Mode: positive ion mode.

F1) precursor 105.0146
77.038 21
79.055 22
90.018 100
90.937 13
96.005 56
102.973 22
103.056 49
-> Formula: undetermined. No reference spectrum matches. Elutes at 10.2 min.

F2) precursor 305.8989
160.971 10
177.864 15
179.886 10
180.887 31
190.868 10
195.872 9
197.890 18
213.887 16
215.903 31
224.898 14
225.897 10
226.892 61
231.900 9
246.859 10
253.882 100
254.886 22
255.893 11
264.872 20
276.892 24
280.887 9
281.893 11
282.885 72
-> Likely inorganic or metal-containing ion. (p = 0.80). Elutes at 10.2 min.

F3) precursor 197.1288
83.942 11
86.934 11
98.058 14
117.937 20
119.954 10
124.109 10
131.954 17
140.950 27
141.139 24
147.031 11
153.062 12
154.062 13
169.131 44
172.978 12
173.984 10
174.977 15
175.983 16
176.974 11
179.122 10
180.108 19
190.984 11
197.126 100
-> Tentative composition C10H17N2O2+. This scan alone may not settle the call. Much of the strong signal is not assigned to this ion. Elutes at 10.3 min.

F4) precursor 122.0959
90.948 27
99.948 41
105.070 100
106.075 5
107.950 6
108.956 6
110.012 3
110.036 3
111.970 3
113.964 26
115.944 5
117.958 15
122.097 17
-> The ion is C8H12N+. Elutes at 10.3 min.

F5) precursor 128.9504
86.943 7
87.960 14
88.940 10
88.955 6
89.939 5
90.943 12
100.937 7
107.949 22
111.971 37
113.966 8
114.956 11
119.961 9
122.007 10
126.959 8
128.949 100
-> Likely inorganic or metal-containing ion. (p = 0.65). Elutes at 10.3 min.

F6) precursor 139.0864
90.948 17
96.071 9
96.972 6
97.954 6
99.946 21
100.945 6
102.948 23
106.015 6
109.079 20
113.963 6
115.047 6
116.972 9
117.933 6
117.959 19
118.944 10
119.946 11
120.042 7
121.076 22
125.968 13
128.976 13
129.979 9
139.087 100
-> Tentative composition C7H11N2O+. Elutes at 10.4 min.

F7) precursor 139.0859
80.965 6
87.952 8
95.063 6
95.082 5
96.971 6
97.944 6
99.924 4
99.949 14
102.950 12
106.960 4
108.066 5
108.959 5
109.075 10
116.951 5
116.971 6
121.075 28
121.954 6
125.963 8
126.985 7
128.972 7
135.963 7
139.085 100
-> Losses from the precursor: H2O to 121.075, CH2O to 109.075. Small ions: 108.066 C3H10NO3+. Formula: undetermined. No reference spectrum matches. Elutes at 10.4 min.

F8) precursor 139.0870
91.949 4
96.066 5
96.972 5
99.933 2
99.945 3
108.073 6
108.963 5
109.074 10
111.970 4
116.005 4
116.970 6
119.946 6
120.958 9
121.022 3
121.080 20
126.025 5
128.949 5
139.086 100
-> The ion is C7H11N2O+. This scan alone may not settle the call. Elutes at 10.5 min.

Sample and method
Species named by the depositors: Escherichia coli
Acquired on: maXis 4G
Study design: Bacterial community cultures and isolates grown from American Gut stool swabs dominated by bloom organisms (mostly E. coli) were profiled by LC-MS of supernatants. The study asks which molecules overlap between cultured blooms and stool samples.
Extract: solid-phase extraction, methanol eluate
Material: culture supernatant
Medium: tryptic soy broth
Project: AMG Bloom Attack
